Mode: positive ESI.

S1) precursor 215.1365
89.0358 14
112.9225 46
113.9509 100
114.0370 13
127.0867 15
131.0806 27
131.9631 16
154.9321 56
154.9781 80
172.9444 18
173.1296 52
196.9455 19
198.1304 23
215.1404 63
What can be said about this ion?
By mass alone: 131.0806 C5H11N2O2+. Retention 1090 s.

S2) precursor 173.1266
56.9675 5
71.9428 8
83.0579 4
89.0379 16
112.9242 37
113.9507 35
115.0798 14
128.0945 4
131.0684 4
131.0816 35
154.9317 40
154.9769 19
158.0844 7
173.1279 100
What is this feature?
By mass alone: 131.0816 C5H11N2O2+. Retention 1109 s.

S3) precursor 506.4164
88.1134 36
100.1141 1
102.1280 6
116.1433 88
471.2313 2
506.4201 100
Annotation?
By mass alone: 116.1433 C7H18N+, 102.1280 C6H16N+. Retention 1041 s.

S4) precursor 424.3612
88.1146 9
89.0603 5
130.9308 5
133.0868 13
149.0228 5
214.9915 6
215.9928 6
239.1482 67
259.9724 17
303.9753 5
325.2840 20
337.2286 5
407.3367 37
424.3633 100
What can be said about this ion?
Tentatively Laureth-5, CCCCCCCCCCCCOCCOCCOCCOCCOCCO or a related isomer (C22H46O6, [M+NH4]+). This spectrum alone may not be enough to confirm it. Confidence 0.51. Retention 1147 s.
Candidates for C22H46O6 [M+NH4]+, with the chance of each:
- Laureth-5, CCCCCCCCCCCCOCCOCCOCCOCCOCCO (39%)
- none of these (61%)
Peak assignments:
- m/z 239.1482 C10H23O6+ loss of C12H27N
- m/z 407.3367 C22H47O6+ loss of NH3
- m/z 424.3633 C22H50NO6+ precursor

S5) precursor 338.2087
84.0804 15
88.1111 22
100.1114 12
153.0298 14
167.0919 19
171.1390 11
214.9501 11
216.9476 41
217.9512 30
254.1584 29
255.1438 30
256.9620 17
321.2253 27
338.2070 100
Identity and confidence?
By mass alone: 171.1390 C10H19O2+, 100.1114 C6H14N+, 88.1111 C5H14N+, 84.0804 C5H10N+. Retention 1095 s.

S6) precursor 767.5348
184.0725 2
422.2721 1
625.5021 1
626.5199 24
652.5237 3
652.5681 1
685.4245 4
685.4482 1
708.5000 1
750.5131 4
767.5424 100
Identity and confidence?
Precursor loses NH3 to 750.5131, C2H8NO4P to 626.5199. Retention 1032 s.

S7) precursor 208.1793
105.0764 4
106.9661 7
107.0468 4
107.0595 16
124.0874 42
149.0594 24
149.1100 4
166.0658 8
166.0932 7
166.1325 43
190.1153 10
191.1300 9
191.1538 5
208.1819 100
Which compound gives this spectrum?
Best ion formula, uncertain: C12H22N3+. This spectrum alone may not be enough to confirm it. Retention 1079 s.

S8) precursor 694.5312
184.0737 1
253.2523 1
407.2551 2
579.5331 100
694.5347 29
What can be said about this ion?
Best ion formula, uncertain: C37H77NO8P+. Retention 887 s.

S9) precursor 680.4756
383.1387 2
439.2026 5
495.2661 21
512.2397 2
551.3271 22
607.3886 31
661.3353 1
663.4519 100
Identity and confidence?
Likely Tris(2,4-di-tert-butylphenyl)phosphate, CC(C)(C)c1ccc(OP(=O)(Oc2ccc(C(C)(C)C)cc2C(C)(C)C)Oc2ccc(C(C)(C)C)cc2C(C)(C)C)c(C(C)(C)C)c1 or a close isomer (C42H63O4P, [M+NH4]+). Confidence 0.78. Retention 903 s.
Candidates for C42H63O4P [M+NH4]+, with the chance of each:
- Tris(2,4-di-tert-butylphenyl)phosphate, CC(C)(C)c1ccc(OP(=O)(Oc2ccc(C(C)(C)C)cc2C(C)(C)C)Oc2ccc(C(C)(C)C)cc2C(C)(C)C)c(C(C)(C)C)c1 (36%)
- tris(3,5-ditert-butylphenyl) phosphate, CC(C)(C)c1cc(OP(=O)(Oc2cc(C(C)(C)C)cc(C(C)(C)C)c2)Oc2cc(C(C)(C)C)cc(C(C)(C)C)c2)cc(C(C)(C)C)c1 (4%)
- none of these (60%)
Peak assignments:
- m/z 439.2026 C26H32O4P+
- m/z 495.2661 C30H40O4P+ loss of C12H27N
- m/z 551.3271 C34H48O4P+ loss of C8H19N
- m/z 607.3886 C38H56O4P+ loss of C4H11N
- m/z 663.4519 C42H64O4P+ loss of NH3

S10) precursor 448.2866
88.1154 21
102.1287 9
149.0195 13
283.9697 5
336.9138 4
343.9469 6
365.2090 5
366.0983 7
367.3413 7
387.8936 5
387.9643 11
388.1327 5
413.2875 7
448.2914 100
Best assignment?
By mass alone: 102.1287 C6H16N+. Retention 928 s.

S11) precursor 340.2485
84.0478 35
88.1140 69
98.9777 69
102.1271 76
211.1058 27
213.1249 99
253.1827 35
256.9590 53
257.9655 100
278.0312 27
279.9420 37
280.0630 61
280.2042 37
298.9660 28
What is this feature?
By mass alone: 102.1271 C6H16N+. Retention 1092 s.

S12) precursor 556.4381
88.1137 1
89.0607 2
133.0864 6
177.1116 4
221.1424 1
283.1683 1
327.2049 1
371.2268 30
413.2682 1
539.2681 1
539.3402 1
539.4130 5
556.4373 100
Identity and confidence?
Precursor loses NH3 to 539.4130. By mass alone: 133.0864 C6H13O3+. Formula candidates: C32H62NO4S+ (score 0.31, explains 70%). Retention 809 s.

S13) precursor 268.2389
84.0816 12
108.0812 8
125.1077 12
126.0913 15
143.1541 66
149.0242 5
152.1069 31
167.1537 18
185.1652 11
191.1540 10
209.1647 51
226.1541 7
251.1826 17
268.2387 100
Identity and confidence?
By mass alone: 167.1537 C10H19N2+, 143.1541 C8H19N2+, 125.1077 C7H13N2+, 108.0812 C7H10N+, 84.0816 C5H10N+. Formula candidates: C15H30N3O+ (score 0.12, explains 68%). Retention 968 s.

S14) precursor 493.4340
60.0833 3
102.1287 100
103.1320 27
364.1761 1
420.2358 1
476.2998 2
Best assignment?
By mass alone: 102.1287 C6H16N+. Formula candidates: C30H57N2O3+ (score 0.24, explains 49%). Retention 912 s.

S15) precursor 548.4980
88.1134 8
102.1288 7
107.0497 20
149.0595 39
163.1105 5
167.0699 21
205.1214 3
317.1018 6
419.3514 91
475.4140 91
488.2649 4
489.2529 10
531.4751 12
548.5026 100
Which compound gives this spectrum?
Likely Irganox 1076, CCCCCCCCCCCCCCCCCCOC(=O)CCc1cc(C(C)(C)C)c(O)c(C(C)(C)C)c1 or a close isomer (C35H62O3, [M+NH4]+). Class: Fatty Acyls. Confidence 0.86. Retention 1046 s.
Candidates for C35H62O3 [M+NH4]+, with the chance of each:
- Irganox 1076, CCCCCCCCCCCCCCCCCCOC(=O)CCc1cc(C(C)(C)C)c(O)c(C(C)(C)C)c1 (38%)
- octadecyl 3-(2,3-ditert-butyl-4-hydroxyphenyl)propanoate, CCCCCCCCCCCCCCCCCCOC(=O)CCc1ccc(O)c(C(C)(C)C)c1C(C)(C)C (3%)
- none of these (59%)
Peak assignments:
- m/z 107.0497 C7H7O+
- m/z 149.0595 C9H9O2+
- m/z 167.0699 C9H11O3+
- m/z 419.3514 C27H47O3+ loss of C8H19N
- m/z 475.4140 C31H55O3+ loss of C4H11N
- m/z 531.4751 C35H63O3+ loss of NH3
- m/z 548.5026 C35H66NO3+ precursor

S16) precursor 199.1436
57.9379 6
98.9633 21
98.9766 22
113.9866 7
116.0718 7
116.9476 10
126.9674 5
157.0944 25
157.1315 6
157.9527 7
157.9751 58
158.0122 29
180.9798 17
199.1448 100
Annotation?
No annotation. Retention 936 s.

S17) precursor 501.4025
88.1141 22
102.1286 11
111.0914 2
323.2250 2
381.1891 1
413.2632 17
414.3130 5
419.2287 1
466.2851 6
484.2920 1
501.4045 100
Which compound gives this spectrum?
By mass alone: 111.0914 C6H11N2+, 102.1286 C6H16N+. Retention 821 s.

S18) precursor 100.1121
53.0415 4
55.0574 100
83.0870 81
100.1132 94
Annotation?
Composition C6H14N+; not identified further. Retention 1078 s.

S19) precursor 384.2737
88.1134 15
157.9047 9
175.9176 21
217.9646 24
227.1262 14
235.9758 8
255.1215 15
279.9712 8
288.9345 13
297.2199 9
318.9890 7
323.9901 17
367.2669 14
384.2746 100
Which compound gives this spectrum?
Unassigned. Retention 1194 s.

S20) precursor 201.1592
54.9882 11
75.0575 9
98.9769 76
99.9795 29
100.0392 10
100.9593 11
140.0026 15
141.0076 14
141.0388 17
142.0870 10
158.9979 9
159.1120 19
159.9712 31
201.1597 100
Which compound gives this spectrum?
Precursor loses C3H6 to 159.1120, C3H9N to 142.0870. By mass alone: 142.0870 C7H12NO2+, 100.0392 C4H6NO2+. Retention 1086 s.

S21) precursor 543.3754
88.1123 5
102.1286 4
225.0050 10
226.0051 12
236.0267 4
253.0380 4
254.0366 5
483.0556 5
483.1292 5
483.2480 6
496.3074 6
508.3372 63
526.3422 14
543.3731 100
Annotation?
By mass alone: 102.1286 C6H16N+, 88.1123 C5H14N+. Retention 965 s.

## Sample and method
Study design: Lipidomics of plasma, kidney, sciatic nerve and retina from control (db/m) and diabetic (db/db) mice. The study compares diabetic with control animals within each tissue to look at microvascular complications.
Run details: run type: pooled QC
Title: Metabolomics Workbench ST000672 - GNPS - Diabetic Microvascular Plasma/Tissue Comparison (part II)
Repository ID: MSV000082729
